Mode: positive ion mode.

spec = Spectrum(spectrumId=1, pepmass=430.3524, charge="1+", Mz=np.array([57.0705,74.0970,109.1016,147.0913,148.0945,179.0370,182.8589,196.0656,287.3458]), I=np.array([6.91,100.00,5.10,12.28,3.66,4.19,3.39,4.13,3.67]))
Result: Fragments with one fitting formula: 109.1016 C8H13+, 74.0970 C4H12N+, 57.0705 C4H9+. Tentative formulas, best first: C24H48NO5+ (60% of fragment height). Eluted at 450 s.

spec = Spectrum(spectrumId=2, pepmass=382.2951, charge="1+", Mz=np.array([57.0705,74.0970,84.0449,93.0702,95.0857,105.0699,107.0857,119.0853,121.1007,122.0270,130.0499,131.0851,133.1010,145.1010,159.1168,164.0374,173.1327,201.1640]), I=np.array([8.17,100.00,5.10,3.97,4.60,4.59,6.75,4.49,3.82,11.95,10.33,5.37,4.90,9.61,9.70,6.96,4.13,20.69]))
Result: Tentative composition C22H40NO4+. Eluted at 454 s.

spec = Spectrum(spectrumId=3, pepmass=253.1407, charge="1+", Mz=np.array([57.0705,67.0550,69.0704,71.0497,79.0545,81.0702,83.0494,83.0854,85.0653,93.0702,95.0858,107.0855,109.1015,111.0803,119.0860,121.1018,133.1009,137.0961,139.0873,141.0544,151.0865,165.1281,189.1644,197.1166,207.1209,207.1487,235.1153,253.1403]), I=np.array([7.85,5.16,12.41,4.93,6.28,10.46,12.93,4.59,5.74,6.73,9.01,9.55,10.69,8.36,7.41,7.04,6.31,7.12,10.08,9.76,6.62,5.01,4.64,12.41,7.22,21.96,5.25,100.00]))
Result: Tentative composition C12H22NaO4+. The call may need more than this one scan. Eluted at 458 s.

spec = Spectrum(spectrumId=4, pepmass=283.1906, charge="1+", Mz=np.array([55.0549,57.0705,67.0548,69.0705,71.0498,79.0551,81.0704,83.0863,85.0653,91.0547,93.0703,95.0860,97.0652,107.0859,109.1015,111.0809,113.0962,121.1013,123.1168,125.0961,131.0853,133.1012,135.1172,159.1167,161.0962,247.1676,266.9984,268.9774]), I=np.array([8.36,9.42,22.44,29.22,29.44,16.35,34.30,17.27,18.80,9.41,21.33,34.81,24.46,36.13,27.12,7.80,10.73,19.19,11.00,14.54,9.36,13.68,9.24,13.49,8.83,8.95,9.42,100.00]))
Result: The ion is C16H27O4+. Eluted at 459 s.

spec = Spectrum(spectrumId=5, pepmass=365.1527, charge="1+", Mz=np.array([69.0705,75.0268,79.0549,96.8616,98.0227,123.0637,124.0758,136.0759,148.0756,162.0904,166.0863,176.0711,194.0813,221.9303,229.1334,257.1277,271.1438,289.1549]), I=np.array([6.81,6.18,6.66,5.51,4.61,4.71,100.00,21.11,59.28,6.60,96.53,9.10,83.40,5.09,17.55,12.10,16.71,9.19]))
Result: Ion C18H25N2O4S+, likely [M+H]+ of C18H24N2O4S; structure open. Eluted at 462 s.

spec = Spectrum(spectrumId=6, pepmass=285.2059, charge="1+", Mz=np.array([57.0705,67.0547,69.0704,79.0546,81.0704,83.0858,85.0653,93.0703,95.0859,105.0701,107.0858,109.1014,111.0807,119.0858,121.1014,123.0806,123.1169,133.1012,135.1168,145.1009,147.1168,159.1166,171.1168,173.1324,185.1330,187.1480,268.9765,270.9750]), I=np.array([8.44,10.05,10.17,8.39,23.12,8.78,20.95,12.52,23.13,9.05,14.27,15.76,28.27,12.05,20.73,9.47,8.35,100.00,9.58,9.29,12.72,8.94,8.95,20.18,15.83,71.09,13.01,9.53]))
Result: Ion C16H29O4+, likely [M+H]+ of C16H28O4; structure open. Eluted at 471 s.

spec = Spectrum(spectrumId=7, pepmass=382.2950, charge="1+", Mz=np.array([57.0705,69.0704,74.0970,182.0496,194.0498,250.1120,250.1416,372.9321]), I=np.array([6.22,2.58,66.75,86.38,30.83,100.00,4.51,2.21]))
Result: Tentative composition C22H40NO4+. This ion alone may not settle the call. Much of the strong signal is not assigned to this ion. Eluted at 496 s.

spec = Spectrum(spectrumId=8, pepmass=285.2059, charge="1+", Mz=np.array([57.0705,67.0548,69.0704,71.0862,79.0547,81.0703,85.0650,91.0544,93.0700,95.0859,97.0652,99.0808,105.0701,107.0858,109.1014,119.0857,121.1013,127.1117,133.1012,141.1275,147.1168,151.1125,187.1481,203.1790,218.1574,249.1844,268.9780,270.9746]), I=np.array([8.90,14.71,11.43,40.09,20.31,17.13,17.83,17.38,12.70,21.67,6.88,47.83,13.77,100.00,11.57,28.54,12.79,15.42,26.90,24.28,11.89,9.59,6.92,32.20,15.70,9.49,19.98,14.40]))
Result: Ion C16H29O4+, likely [M+H]+ of C16H28O4; structure open. Eluted at 499 s.

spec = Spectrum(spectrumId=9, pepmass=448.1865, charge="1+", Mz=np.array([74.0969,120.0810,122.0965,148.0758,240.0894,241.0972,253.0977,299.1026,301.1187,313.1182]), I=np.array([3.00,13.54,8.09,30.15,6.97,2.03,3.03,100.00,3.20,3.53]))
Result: Tentative composition C25H26N3O5+. Eluted at 506 s.

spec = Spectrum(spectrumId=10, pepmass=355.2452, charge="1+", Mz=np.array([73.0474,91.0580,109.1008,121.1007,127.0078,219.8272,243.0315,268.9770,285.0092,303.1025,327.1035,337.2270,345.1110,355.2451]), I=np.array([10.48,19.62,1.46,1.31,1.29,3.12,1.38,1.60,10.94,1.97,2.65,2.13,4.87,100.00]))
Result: Reads as siloxane background ion. Eluted at 506 s.

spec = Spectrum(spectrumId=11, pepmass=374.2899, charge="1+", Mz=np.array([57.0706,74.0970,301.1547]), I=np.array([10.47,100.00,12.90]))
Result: Tentative composition C20H40NO5+. Eluted at 511 s.

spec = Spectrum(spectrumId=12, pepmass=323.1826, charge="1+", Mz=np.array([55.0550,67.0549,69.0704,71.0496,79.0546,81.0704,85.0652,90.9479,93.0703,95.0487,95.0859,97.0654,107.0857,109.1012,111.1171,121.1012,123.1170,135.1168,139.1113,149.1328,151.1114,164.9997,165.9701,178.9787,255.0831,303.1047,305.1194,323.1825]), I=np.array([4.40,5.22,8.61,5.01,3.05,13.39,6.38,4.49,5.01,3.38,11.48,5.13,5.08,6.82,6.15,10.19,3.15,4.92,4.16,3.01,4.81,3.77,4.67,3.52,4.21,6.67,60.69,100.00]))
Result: Fragments with one fitting formula: 121.1012 C9H13+, 111.1171 C8H15+, 109.1012 C8H13+, 97.0654 C6H9O+, 95.0859 C7H11+, 85.0652 C5H9O+, 81.0704 C6H9+, 69.0704 C5H9+. Eluted at 511 s.

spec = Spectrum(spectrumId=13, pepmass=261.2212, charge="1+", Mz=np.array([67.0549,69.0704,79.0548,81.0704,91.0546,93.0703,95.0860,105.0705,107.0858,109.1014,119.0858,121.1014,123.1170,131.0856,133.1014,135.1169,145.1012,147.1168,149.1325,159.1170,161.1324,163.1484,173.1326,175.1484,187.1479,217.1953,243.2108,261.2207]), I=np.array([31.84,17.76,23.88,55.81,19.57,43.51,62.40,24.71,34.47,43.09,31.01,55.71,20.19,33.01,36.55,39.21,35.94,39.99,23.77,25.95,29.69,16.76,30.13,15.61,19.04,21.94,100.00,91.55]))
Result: Mass differences fit H2O to 243.2108. A weak lead: FA 18:3, C18H30O2, [M+H-H2O]+. Eluted at 514 s.

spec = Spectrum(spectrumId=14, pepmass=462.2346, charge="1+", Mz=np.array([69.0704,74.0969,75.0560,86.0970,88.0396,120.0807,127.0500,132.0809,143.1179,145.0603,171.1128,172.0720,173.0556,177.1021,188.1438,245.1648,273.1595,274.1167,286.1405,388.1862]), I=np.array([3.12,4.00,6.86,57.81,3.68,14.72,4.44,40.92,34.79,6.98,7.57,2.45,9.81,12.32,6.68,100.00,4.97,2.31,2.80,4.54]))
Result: Tentative composition C22H32N5O6+. Eluted at 529 s.

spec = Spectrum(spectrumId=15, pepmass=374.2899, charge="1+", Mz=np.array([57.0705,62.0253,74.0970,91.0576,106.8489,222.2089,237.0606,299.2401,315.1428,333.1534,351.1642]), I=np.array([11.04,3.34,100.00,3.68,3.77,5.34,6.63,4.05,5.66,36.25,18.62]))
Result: Fragments with one fitting formula: 74.0970 C4H12N+, 57.0705 C4H9+. Eluted at 546 s.

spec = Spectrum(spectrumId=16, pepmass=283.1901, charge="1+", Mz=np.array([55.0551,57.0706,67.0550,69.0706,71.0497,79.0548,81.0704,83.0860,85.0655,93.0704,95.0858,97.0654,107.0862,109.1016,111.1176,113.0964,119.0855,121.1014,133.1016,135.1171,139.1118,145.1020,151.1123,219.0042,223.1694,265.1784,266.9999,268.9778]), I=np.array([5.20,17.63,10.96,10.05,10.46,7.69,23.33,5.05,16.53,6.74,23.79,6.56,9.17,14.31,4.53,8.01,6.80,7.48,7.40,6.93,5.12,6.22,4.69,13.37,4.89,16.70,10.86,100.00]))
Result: The ion is C16H27O4+. Eluted at 547 s.

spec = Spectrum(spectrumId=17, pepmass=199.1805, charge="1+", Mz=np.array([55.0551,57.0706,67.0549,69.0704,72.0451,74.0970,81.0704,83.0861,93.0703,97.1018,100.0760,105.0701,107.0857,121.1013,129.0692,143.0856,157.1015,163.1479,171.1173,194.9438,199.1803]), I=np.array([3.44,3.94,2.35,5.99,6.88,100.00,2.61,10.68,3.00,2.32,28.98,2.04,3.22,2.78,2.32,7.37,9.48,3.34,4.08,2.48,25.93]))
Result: [M+H]+ of C11H22N2O; a weak lead is 3-cyclohexyl-1,1-diethylurea, CCN(CC)C(=O)NC1CCCCC1 or something close to it. Eluted at 557 s.
Structure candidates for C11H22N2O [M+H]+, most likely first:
- 27% 3-cyclohexyl-1,1-diethylurea, CCN(CC)C(=O)NC1CCCCC1
- 73% other

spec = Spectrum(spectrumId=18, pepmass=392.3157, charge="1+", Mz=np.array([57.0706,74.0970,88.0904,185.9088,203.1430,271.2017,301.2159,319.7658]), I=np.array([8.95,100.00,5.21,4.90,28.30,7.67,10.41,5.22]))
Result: Tentative composition C24H42NO3+. Eluted at 562 s.

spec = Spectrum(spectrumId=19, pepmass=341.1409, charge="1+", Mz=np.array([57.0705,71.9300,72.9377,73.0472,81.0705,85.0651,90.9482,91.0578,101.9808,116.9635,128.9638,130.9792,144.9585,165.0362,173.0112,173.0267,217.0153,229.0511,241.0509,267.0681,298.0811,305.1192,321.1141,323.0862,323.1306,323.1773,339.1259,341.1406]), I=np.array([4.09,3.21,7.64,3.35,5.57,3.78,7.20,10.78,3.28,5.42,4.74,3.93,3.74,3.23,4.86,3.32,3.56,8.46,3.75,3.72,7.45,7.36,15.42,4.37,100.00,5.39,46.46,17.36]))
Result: Mass differences fit H2O to 323.1306. Fragments with one fitting formula: 81.0705 C6H9+. Eluted at 568 s.

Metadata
Organism or sample type: Mastigocladus laminosus SAG 4.840
Instrument: Q Exactive HF
Sample: extract: solid phase extraction; material: culture supernatant; setting: shaking flask culture
Study: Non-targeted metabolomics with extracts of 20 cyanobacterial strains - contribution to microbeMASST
